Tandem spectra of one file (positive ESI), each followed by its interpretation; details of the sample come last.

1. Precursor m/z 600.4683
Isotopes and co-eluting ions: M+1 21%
133.0854 100 C6H13O3+; 89.0595 86 C4H9O2+; 177.1123 14 C8H17O4+; 88.1121 13; 92.9421 11; 135.9664 11; 71.0559 10; 92.1243 10
-> Likely Polidocanol, CCCCCCCCCCCCOCCOCCOCCOCCOCCOCCOCCOCCOCCO or a close isomer (C30H62O10, [M+NH4]+). Class: Organooxygen compounds. RT 1280 s. CE 30.
Chance of each structure for C30H62O10 [M+NH4]+: 85% Polidocanol, CCCCCCCCCCCCOCCOCCOCCOCCOCCOCCOCCOCCOCCO; 15% not listed

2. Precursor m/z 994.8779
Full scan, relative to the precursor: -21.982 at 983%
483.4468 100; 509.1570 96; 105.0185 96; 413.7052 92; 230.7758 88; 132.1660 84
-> Ion formula probably C64H116NO6+. This scan alone may not settle the call. RT 1280 s. CE 30.

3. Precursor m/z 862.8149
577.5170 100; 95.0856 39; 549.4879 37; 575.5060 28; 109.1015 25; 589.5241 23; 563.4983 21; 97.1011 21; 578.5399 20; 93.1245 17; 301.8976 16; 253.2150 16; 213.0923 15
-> Ion formula probably C55H106NO5+. The spectrum may be mixed. RT 1281 s. CE 30.

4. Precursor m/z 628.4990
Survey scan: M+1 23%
89.0596 100 C4H9O2+; 133.0856 94 C6H13O3+; 177.1122 20 C8H17O4+; 378.9000 16; 97.9358 14
-> Tentatively CCCCCCCCCCCCCCOCCOCCOCCOCCOCCOCCOCCOCCOCCO or a related isomer (C32H66O10, [M+NH4]+). RT 1281 s. CE 30.
Chance of each structure for C32H66O10 [M+NH4]+: 65% CCCCCCCCCCCCCCOCCOCCOCCOCCOCCOCCOCCOCCOCCO; 35% not listed

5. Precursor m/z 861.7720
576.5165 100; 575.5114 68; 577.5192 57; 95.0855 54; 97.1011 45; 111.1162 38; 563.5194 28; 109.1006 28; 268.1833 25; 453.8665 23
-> The ion is C54H102NO6+. The selected precursor is its M+1 isotope peak. The spectrum may be mixed. RT 1281 s. CE 30.

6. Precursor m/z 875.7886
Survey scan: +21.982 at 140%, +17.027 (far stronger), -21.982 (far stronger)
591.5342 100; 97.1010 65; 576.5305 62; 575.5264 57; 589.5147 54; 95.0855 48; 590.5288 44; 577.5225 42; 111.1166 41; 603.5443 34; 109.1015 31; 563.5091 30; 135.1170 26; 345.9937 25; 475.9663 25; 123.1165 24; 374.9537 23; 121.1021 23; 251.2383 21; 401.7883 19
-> The ion is C55H104NO6+. The selected precursor is its M+1 isotope peak. RT 1281 s. CE 30.

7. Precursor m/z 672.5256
133.0858 100 C6H13O3+; 89.0597 96 C4H9O2+; 584.2618 22; 91.8957 21
-> C34H74NO11+; most likely C34H70O11 as [M+NH4]+. No structure assigned. RT 1281 s. CE 30.
Chance of each structure for C34H70O11 [M+NH4]+: 26% CCCCCCCCCCCCCCOCCOCCOCCOCCOCCOCCOCCOCCOCCOCCO; 4% CCCCCCCOCCOCCOCCOCCOCCOCCOCCOCCOCCOCCOCCCCCCC; 3% CCCCCCCCOCCOCCOCCOCCOCCOCCOCCOCCOCCOCCOCCCCCC; 67% not listed

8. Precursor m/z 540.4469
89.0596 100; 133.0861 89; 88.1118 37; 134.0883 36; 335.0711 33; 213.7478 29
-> Ion formula probably C28H62NO8+. RT 1281 s. CE 30.

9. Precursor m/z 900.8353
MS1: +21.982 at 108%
95.0854 100 C7H11+; 604.5377 91; 135.1166 84 C10H15+; 603.5378 80; 109.1014 79 C8H13+; 632.5668 71; 97.1011 66 C7H13+; 121.1010 64 C9H13+; 111.1172 48 C8H15+; 123.1168 38 C9H15+; 615.5399 37; 564.7089 37; 676.4485 34
-> Ion formula probably C58H110NO5+. RT 1281 s. CE 30.

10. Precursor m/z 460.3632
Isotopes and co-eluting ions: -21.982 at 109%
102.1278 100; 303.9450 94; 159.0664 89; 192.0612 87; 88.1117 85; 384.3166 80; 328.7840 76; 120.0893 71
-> The ion is C25H50NO6+. This scan alone may not settle the call. RT 1281 s. CE 30.

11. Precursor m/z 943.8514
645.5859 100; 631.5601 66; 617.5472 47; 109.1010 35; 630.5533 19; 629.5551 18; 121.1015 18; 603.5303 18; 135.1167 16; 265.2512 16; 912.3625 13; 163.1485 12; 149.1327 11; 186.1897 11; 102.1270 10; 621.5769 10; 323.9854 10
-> Ion formula probably C60H112NO6+. The selected precursor is its M+1 isotope peak. RT 1281 s. CE 30.

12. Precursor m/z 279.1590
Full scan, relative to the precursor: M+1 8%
149.0230 100 C8H5O3+ (C8H18O lost); 183.8217 4
-> Ion formula probably C16H23O4+. Class: Benzene and substituted derivatives. RT 1282 s. CE 30.
Chance of each structure for C16H22O4 [M+H]+: 26% Dibutyl phthalate, CCCCOC(=O)c1ccccc1C(=O)OCCCC; 4% Octyl hydrogen phthalate, CCCCCCCCOC(=O)c1ccccc1C(=O)O; 4% Diisobutyl phthalate, CC(C)COC(=O)c1ccccc1C(=O)OCC(C)C; 66% not listed

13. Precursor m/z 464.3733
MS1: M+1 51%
74.0962 100 C4H12N+; 88.1119 33 C5H14N+; 50.0015 11 C3N+; 315.0533 11; 121.9204 10; 330.6577 9
-> Ion formula probably C28H50NO4+. RT 1282 s. CE 30.

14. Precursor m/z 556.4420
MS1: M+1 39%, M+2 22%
133.0854 100 C6H13O3+; 89.0595 88 C4H9O2+; 177.1125 39 C8H17O4+; 371.2274 19 C16H35O9+ (C12H27N lost); 88.1123 15; 158.8314 11; 199.9211 10; 193.0383 10; 80.8824 10
-> Likely Octaethylene glycol monododecyl ether, CCCCCCCCCCCCOCCOCCOCCOCCOCCOCCOCCOCCO or a close isomer (C28H58O9, [M+NH4]+). RT 1282 s. CE 30.
Chance of each structure for C28H58O9 [M+NH4]+: 74% Octaethylene glycol monododecyl ether, CCCCCCCCCCCCOCCOCCOCCOCCOCCOCCOCCOCCO; 26% not listed

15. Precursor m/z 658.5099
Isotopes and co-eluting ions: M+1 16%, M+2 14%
133.0857 100 C6H13O3+; 89.0596 96 C4H9O2+; 177.1126 25 C8H17O4+; 230.1142 10; 72.0891 9; 221.9829 9
-> C33H72NO11+; most likely C33H68O11 as [M+NH4]+. No structure assigned. RT 1282 s. CE 30.
Chance of each structure for C33H68O11 [M+NH4]+: 23% C13-Alcohol-10-ethoxylate, CCCCCCCCCCCCCOCCOCCOCCOCCOCCOCCOCCOCCOCCOCCO; 20% CCCCCCCCCCCC(C)OCCOCCOCCOCCOCCOCCOCCOCCOCCOCCO; 5% CC(C)CCCCCCCCCCOCCOCCOCCOCCOCCOCCOCCOCCOCCOCCO; 52% not listed

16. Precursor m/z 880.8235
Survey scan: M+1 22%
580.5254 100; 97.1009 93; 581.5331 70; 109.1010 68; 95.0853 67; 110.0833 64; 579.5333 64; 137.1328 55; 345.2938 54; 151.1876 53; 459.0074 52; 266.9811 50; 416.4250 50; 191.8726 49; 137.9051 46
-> Ion formula probably C55H108NO6+. The selected precursor is its M+2 isotope peak. RT 1282 s. CE 30.

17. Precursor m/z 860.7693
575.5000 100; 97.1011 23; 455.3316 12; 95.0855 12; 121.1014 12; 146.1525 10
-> The ion is C54H102NO6+. The spectrum may be mixed. RT 1282 s. CE 30.

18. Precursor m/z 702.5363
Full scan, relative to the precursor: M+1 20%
89.0596 100 C4H9O2+; 133.0857 93 C6H13O3+; 177.1128 31 C8H17O4+; 207.9439 14; 345.9283 12
-> C35H76NO12+; most likely C35H72O12 as [M+NH4]+. No structure assigned. Class: Organooxygen compounds. RT 1283 s. CE 30.
Chance of each structure for C35H72O12 [M+NH4]+: 49% CCCCCCCCCCCCCOCCOCCOCCOCCOCCOCCOCCOCCOCCOCCOCCO; 3% CC(C)CCCCCCCCCCOCCOCCOCCOCCOCCOCCOCCOCCOCCOCCOCCO; 48% not listed

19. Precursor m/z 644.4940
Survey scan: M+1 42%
89.0594 100 C4H9O2+; 133.0858 74 C6H13O3+; 177.1123 36 C8H17O4+; 610.4557 14; 568.4493 14; 141.9582 14
-> C32H70NO11+; most likely C32H66O11 as [M+NH4]+. No structure assigned. RT 1283 s. CE 30.
Chance of each structure for C32H66O11 [M+NH4]+: 37% CCCCCCCCCCCCOCCOCCOCCOCCOCCOCCOCCOCCOCCOCCO; 6% CC(C)CC(C)CC(CC(C)C)OCCOCCOCCOCCOCCOCCOCCOCCOCCOCCO; 4% CCCCCCCCCCC(C)OCCOCCOCCOCCOCCOCCOCCOCCOCCOCCO (in silico); 53% not listed

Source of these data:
Organism or sample type: Caenorhabditis elegans
Instrument: Thermo Orbitrap ID-X Tribrid
Study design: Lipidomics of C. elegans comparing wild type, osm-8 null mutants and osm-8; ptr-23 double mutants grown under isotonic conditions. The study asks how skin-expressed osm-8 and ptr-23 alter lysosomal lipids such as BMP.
Run details: medium: NGM plates with OP50, 51 mM NaCl; material: whole worms (day 1 adults); method: positive mode lipidomics, C18; genotype: osm-8(dr170) mutant; time: day 1 adult
Project: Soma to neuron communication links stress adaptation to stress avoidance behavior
